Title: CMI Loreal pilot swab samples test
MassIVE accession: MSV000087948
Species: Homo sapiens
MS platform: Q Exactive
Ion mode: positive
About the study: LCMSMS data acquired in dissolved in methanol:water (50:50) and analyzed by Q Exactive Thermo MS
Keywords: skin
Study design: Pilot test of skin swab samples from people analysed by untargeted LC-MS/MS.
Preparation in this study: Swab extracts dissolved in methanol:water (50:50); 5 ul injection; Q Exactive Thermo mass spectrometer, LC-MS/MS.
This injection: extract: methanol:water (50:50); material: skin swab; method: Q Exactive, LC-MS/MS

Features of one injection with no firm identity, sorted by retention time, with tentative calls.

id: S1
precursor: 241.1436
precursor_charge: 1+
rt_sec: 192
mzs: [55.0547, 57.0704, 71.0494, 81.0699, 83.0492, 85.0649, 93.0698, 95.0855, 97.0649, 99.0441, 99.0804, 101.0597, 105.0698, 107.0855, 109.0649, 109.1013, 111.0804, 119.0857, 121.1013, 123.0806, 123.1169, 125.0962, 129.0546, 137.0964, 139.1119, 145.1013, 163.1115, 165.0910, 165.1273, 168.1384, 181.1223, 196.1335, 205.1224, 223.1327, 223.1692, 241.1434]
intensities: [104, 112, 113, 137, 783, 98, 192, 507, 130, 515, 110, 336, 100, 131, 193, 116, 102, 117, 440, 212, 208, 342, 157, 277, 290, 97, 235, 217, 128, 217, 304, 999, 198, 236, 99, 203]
Neutral losses: H2O to 223.1327, 2 H2O to 205.1224, C2H4O2 to 181.1223, C6H10O4 to 95.0855. Tentative composition C13H21O4+.
Possible structures for C13H20O4 [M+H]+ (probability): bis(prop-2-enyl) heptanedioate, C=CCOC(=O)CCCCCC(=O)OCC=C: 0.04 | C#CCOC(=O)CCCCCCCCC(=O)O (in silico): 0.03 | 9-acetyloxynona-2,7-dienyl acetate, CC(=O)OCC=CCCCC=CCOC(C)=O: 0.03 | other: 0.90

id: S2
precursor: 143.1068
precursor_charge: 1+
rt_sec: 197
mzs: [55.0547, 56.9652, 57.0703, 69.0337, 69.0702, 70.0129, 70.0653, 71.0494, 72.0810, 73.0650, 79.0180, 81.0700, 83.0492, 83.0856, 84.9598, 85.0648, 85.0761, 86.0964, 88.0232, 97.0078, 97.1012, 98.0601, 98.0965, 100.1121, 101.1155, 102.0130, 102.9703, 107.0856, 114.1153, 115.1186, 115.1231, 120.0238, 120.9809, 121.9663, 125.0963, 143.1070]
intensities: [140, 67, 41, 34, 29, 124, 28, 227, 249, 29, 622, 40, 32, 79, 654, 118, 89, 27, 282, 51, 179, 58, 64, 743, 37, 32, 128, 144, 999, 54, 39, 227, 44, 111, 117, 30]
Neutral losses: H2O to 125.0963, 2 H2O to 107.0856, CH2O2 to 97.1012. Likely formula C8H14O2 ([M+H]+, ion C8H15O2+). Much of the strong signal is not assigned to this ion.

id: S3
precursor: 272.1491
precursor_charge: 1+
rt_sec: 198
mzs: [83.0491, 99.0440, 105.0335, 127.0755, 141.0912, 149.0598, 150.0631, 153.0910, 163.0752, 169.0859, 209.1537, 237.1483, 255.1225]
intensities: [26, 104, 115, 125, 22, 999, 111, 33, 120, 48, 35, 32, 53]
Tentatively 2-[2-(2-hydroxyethoxy)ethoxy]ethyl benzoate, O=C(OCCOCCOCCO)c1ccccc1 (C13H18O5, [M+NH4]+). Likely class: Benzene and substituted derivatives.
Possible structures for C13H18O5 [M+NH4]+ (probability): 2-[2-(2-hydroxyethoxy)ethoxy]ethyl benzoate, O=C(OCCOCCOCCO)c1ccccc1: 0.55 | other: 0.45

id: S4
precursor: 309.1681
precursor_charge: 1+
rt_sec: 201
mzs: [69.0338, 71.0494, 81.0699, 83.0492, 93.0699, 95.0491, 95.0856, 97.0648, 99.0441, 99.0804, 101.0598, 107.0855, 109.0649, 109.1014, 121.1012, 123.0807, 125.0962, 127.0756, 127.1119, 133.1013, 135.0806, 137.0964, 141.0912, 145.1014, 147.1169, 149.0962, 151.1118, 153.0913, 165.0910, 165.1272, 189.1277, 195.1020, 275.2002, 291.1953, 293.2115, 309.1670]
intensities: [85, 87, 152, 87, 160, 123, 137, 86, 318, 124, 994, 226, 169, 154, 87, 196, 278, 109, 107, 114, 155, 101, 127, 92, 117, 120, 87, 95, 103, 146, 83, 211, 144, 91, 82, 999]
Small ions: 135.0806 C9H11O+, 125.0962 C8H13O+, 123.0807 C8H11O+, 109.0649 C7H9O+, 107.0855 C8H11+, 101.0598 C5H9O2+, 99.0441 C5H7O2+, 93.0699 C7H9+.

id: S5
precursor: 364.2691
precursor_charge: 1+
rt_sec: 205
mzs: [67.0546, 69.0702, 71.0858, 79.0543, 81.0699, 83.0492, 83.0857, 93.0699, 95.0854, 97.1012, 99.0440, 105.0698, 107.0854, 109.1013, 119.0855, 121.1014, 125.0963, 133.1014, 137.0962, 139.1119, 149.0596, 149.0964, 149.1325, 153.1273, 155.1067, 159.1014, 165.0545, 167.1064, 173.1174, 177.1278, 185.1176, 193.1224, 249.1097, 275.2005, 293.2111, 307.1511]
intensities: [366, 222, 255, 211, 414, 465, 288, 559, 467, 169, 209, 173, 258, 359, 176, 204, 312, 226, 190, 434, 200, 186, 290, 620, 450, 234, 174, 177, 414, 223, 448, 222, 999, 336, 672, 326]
Likely formula C18H34O6 ([M+NH4]+, ion C18H38NO6+). Likely class: Fatty Acyls.

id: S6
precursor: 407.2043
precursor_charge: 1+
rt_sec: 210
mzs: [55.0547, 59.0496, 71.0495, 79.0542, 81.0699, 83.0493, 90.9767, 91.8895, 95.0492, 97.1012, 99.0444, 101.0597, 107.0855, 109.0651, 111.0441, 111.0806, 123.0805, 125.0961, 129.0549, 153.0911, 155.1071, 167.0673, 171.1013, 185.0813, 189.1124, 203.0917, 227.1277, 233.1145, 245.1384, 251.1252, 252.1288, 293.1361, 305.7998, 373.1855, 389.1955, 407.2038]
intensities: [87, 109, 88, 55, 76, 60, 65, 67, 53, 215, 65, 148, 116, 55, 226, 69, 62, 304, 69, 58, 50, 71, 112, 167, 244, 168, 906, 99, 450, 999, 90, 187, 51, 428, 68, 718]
Likely formula C20H32O7 ([M+Na]+, ion C20H32NaO7+). This scan alone may not settle the call.

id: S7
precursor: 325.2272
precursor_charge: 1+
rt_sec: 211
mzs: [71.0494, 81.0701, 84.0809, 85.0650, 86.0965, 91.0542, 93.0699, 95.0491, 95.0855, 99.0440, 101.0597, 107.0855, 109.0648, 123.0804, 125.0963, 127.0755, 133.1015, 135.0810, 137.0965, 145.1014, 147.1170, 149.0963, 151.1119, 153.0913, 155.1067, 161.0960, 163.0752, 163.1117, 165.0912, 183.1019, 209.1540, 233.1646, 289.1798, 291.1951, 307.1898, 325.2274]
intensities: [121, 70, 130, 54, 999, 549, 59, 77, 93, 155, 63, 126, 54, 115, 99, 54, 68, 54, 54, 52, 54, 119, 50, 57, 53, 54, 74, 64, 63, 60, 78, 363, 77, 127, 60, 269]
[M]+ of C21H29N2O, probably Denatonium, CC[N+](CC)(CC(=O)Nc1c(C)cccc1C)Cc1ccccc1.
Possible structures for C21H29N2O [M]+ (probability): Denatonium, CC[N+](CC)(CC(=O)Nc1c(C)cccc1C)Cc1ccccc1: 0.79 | other: 0.21

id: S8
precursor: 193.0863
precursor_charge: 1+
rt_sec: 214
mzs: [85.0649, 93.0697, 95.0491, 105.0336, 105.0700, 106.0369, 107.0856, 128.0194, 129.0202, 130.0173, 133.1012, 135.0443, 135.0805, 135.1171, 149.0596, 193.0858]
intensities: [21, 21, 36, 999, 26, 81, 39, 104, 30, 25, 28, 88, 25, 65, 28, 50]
Tentative composition C11H13O3+.
Possible structures for C11H12O3 [M+H]+ (probability): Ethyl benzoylacetate, CCOC(=O)CC(=O)c1ccccc1: 0.11 | [(E)-4-hydroxybut-2-enyl] benzoate, O=C(OCC=CCO)c1ccccc1: 0.06 | other: 0.83

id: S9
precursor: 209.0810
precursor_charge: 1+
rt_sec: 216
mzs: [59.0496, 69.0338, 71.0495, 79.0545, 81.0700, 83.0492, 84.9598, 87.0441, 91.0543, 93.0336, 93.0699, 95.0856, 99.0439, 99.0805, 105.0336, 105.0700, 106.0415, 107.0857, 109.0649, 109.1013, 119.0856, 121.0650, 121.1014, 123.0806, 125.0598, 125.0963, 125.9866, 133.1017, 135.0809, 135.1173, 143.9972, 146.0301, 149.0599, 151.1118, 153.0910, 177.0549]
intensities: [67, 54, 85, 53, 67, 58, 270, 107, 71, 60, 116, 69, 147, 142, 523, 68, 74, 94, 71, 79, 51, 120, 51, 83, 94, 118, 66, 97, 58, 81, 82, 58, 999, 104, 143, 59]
Neutral losses: C2H4O2 to 149.0599. Likely formula C11H12O4 ([M+H]+, ion C11H13O4+).
Possible structures for C11H12O4 [M+H]+ (probability): methyl 2-methoxy-3-oxo-3-phenylpropanoate, COC(=O)C(OC)C(=O)c1ccccc1: 0.07 | 3,3-dimethoxy-1-phenylpropane-1,2-dione, COC(OC)C(=O)C(=O)c1ccccc1: 0.04 | other: 0.89

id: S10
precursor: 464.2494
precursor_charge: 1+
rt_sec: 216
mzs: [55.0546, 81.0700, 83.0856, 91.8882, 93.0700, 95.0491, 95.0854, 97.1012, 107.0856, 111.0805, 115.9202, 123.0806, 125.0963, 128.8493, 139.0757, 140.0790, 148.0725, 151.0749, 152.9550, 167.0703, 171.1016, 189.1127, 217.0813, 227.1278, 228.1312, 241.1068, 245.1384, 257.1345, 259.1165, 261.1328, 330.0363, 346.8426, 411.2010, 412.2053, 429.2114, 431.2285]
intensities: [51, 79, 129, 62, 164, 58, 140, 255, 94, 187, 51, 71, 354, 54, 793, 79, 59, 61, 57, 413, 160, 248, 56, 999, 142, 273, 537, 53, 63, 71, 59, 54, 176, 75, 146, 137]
Tentative composition C21H38NO10+.

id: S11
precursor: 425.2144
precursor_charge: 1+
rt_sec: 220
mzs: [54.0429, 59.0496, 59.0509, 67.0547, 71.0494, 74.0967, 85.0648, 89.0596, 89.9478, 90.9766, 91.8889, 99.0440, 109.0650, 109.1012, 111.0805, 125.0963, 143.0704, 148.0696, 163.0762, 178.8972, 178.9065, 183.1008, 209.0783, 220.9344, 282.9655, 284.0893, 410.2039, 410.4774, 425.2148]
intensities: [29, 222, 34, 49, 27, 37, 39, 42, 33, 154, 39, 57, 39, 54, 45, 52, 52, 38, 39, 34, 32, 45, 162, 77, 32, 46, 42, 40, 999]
Tentative composition C20H34NaO8+. This ion alone may not settle the call.

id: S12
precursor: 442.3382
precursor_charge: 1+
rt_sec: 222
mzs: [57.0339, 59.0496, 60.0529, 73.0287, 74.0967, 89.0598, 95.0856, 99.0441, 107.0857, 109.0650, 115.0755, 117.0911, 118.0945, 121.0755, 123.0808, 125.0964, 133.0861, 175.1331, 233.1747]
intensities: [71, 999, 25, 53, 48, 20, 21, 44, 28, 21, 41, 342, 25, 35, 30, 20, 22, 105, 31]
Tentatively PPG (7), CC(O)COC(C)COC(C)COC(C)COC(C)COC(C)COC(C)CO (C21H44O8, [M+NH4]+). Likely class: Organooxygen compounds.
Possible structures for C21H44O8 [M+NH4]+ (probability): PPG (7), CC(O)COC(C)COC(C)COC(C)COC(C)COC(C)COC(C)CO: 0.70 | CC(O)COCC(C)OCC(C)OCC(C)OCC(C)OCC(C)OCC(C)O: 0.05 | other: 0.25

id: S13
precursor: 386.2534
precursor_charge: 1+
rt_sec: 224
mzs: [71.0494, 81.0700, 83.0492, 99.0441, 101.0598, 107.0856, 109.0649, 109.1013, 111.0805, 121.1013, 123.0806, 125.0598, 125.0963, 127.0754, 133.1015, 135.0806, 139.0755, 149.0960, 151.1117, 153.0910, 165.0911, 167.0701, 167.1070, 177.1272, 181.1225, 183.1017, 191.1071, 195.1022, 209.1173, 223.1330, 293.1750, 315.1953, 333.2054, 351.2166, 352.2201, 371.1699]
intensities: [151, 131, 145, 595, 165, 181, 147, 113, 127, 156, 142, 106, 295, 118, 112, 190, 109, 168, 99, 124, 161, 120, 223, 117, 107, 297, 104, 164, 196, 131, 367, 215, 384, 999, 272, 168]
Neutral losses: H2O + NH3 to 351.2166. Tentative composition C20H36NO6+.

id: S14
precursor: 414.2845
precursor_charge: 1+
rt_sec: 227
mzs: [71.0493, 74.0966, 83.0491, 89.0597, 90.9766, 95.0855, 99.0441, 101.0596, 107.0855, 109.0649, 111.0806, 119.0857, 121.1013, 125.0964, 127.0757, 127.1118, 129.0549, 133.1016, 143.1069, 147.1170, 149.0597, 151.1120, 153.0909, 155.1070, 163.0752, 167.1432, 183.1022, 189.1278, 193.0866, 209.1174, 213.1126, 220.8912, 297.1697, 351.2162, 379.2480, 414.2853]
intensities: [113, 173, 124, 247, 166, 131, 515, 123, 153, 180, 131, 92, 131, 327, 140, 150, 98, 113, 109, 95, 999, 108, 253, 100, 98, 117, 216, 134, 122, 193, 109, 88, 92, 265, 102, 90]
Neutral losses: H2O + NH3 to 379.2480. Tentative composition C22H40NO6+.

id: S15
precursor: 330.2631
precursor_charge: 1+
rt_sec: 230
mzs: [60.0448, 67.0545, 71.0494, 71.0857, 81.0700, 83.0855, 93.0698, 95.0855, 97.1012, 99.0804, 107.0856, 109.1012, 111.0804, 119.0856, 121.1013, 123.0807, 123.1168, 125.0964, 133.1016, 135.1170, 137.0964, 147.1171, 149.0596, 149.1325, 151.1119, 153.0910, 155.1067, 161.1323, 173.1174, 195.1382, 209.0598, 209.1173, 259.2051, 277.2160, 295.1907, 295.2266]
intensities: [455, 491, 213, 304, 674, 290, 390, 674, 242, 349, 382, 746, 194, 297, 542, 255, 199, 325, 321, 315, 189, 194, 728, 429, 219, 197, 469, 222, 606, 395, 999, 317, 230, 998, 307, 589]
Neutral losses: H2O + NH3 to 295.2266. Ion formula C18H36NO4+; adduct and structure open.

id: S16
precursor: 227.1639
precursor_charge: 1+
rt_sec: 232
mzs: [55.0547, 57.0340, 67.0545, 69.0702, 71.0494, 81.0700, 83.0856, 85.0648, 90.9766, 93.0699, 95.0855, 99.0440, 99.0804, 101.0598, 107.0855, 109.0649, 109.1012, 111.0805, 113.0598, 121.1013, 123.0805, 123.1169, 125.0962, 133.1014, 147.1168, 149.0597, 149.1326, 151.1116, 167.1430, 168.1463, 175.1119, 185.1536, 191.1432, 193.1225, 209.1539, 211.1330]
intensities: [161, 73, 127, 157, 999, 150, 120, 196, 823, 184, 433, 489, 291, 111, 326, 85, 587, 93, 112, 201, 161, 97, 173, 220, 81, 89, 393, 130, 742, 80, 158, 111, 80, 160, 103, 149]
Neutral losses: H2O to 209.1539, C2H2O to 185.1536, C2H4O2 to 167.1430. Likely formula C13H22O3 ([M+H]+, ion C13H23O3+).
